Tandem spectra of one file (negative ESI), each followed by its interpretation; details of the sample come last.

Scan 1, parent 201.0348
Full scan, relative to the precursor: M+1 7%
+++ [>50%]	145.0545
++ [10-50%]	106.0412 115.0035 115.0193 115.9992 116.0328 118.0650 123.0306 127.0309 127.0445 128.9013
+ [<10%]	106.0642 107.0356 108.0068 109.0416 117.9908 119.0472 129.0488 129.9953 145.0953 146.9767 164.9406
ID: Unknown. RT 1.2 min. Collision energy 14.

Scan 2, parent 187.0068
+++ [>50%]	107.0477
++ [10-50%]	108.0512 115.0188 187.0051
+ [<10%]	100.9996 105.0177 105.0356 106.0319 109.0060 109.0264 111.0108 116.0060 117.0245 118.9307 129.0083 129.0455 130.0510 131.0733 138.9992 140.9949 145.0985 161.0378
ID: The ion is C7H7O4S-. A better scan would help confirm this. Some main peaks are unassigned, so the spectrum may be mixed. RT 1.3 min. Collision energy 12.5.

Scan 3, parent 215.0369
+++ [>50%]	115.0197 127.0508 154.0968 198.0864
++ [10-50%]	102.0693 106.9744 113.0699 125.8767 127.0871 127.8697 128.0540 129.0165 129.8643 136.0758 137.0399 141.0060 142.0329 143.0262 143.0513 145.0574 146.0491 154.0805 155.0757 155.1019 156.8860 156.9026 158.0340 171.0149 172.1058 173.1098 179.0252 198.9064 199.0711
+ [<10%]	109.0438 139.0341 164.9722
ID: No annotation. RT 1.3 min. Collision energy 15.

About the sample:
Organism or sample type: Homo sapiens
Instrument: Agilent 6550 QTOF
Sample metadata: method: RPLC negative mode; material: follicular fluid; fertility status: Control; sample source: Follicular fluid
Project: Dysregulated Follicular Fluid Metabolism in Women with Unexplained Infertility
